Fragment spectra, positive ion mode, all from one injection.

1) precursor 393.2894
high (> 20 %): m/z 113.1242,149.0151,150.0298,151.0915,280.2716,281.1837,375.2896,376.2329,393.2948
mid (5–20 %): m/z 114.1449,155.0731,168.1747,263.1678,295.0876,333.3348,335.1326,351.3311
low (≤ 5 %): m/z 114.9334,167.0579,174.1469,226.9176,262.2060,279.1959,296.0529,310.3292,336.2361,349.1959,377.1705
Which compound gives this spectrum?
By mass alone: 168.1747 C11H22N+, 150.0298 C6H4N3O2+. Observed at 5213 s.

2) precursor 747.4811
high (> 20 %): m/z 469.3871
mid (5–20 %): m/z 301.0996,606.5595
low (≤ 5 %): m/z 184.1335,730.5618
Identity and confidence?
Best ion formula, uncertain: C44H68NaO8+. (p = 0.85). Observed at 5372 s.

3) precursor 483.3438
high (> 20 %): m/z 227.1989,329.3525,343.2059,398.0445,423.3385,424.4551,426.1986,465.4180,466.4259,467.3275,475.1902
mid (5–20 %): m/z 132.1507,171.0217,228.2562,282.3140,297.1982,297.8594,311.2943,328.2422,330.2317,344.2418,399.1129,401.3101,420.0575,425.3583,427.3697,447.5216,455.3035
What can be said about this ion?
Ion formula C29H48NaO4+; adduct and structure open. A better scan would help confirm this. Observed at 5229 s.

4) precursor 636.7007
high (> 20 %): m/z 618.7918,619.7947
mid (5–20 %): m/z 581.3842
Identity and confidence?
Best ion formula, uncertain: C43H90NO+. Observed at 4795 s.

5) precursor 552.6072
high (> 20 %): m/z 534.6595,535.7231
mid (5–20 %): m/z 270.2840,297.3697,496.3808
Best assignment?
Best ion formula, uncertain: C37H78NO+. Observed at 4715 s.

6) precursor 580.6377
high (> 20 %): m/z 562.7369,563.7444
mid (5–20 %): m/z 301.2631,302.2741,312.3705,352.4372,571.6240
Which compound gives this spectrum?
Likely inorganic or metal-containing ion. (p = 0.80). Observed at 5009 s.

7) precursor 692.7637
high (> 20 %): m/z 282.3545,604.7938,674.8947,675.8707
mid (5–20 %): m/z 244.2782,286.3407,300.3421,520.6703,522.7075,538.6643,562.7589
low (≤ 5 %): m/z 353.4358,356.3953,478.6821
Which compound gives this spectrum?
Likely inorganic or metal-containing ion. (p = 0.65). Observed at 4541 s.

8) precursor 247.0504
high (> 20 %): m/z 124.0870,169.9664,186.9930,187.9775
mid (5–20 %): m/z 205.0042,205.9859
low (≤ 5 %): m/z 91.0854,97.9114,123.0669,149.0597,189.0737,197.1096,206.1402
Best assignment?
Neutral losses: C3H6 to 205.0042, C3H9N to 187.9775. By mass alone: 124.0870 C6H10N3+. Observed at 5066 s.

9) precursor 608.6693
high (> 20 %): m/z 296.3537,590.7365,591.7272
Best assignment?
Best ion formula, uncertain: C41H86NO+. Observed at 4785 s.

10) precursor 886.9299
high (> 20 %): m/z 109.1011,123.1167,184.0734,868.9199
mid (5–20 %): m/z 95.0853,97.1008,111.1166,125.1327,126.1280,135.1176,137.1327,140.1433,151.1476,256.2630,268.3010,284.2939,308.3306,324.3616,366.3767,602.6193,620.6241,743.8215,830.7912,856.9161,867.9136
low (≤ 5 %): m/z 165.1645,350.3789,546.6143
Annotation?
Neutral losses: H2O to 868.9199. By mass alone: 151.1476 C11H19+, 140.1433 C9H18N+, 137.1327 C10H17+, 126.1280 C8H16N+, 125.1327 C9H17+, 123.1167 C9H15+, 111.1166 C8H15+, 109.1011 C8H13+, 97.1008 C7H13+, 95.0853 C7H11+. Observed at 4421 s.

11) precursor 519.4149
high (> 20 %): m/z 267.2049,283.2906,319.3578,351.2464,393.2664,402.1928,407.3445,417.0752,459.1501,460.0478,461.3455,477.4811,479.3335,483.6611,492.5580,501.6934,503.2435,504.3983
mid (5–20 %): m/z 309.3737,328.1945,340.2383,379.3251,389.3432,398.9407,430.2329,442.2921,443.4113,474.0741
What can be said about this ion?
Best ion formula, uncertain: C31H55N2O4+. Another ion of the same compound would help confirm this. Observed at 5194 s.

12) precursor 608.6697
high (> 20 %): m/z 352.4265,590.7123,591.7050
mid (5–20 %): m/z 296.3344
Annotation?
Best ion formula, uncertain: C41H86NO+. Observed at 4592 s.

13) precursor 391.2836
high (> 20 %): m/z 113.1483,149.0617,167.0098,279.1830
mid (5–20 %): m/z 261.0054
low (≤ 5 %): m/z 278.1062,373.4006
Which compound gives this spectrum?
Best ion formula, uncertain: C24H39O4+. Some main peaks are unassigned, so the spectrum may be mixed. Observed at 4630 s.

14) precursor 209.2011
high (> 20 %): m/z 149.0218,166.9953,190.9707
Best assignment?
Best ion formula, uncertain: C13H25N2+. Some main peaks are unassigned, so the spectrum may be mixed. Observed at 5264 s.

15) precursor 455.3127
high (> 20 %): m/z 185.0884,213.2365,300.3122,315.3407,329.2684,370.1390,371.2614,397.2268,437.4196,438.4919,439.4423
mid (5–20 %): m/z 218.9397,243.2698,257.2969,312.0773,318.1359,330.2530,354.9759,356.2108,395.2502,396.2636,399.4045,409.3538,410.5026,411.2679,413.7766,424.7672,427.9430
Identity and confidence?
Best ion formula, uncertain: C27H44NaO4+. Another ion of the same compound would help confirm this. Observed at 5390 s.

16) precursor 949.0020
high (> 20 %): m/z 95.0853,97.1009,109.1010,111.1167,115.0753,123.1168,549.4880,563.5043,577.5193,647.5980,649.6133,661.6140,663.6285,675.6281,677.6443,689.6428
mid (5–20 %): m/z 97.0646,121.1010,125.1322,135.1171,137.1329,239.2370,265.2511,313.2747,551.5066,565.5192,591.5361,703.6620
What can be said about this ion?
By mass alone: 137.1329 C10H17+, 135.1171 C10H15+, 125.1322 C9H17+, 123.1168 C9H15+, 121.1010 C9H13+, 115.0753 C6H11O2+, 111.1167 C8H15+, 109.1010 C8H13+, 97.1009 C7H13+, 97.0646 C6H9O+, 95.0853 C7H11+. Observed at 4451 s.

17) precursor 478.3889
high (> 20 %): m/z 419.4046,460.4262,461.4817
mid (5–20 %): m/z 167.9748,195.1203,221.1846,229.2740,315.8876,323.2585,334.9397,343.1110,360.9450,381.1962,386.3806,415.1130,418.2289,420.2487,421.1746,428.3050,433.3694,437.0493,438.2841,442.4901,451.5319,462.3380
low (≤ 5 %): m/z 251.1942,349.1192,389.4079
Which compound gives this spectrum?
Best ion formula, uncertain: C29H52NO4+. Some main peaks are unassigned, so the spectrum may be mixed. Observed at 5403 s.

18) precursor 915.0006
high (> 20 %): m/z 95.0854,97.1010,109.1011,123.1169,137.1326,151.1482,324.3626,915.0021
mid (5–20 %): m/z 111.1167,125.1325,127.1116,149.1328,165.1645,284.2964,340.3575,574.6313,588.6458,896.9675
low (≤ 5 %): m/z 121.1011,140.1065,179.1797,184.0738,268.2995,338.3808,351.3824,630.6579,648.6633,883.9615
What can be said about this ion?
By mass alone: 165.1645 C12H21+, 151.1482 C11H19+, 149.1328 C11H17+, 137.1326 C10H17+, 127.1116 C8H15O+, 125.1325 C9H17+, 123.1169 C9H15+, 121.1011 C9H13+, 111.1167 C8H15+, 109.1011 C8H13+, 97.1010 C7H13+, 95.0854 C7H11+. Observed at 4520 s.

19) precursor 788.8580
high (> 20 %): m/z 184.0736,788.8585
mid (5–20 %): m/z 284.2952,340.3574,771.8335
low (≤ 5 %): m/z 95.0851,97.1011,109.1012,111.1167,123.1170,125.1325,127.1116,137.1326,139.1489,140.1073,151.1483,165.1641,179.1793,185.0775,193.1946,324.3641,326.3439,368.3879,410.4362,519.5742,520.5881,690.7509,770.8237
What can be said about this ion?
Neutral losses: NH3 to 771.8335. By mass alone: 165.1641 C12H21+, 151.1483 C11H19+, 140.1073 C8H14NO+, 137.1326 C10H17+, 125.1325 C9H17+, 123.1170 C9H15+, 111.1167 C8H15+, 109.1012 C8H13+, 97.1011 C7H13+, 95.0851 C7H11+. Observed at 4430 s.

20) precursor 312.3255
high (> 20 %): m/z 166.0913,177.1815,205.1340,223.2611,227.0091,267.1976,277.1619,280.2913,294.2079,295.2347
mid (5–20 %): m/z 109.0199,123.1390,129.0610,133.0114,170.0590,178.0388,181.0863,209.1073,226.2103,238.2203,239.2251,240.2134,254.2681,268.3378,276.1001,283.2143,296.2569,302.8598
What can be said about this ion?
Best ion formula, uncertain: C20H42NO+. Observed at 5206 s.

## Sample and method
Organism or sample type: Homo sapiens
Instrument: LTQ Orbitrap Velos
Preparation in this study: MPLEx chloroform/methanol extraction, lipid (organic) phase analysed by LC-MS/MS on LTQ Orbitrap Velos, HSS T3 column, positive mode.
Sample: time: 36 h; material: primary human microvascular endothelial cells; treatment: icMERS-CoV infection; method: lipidomics, positive mode, HSS T3 column, LTQ Orbitrap Velos; extract: MPLEx chloroform phase (lipids)
Study: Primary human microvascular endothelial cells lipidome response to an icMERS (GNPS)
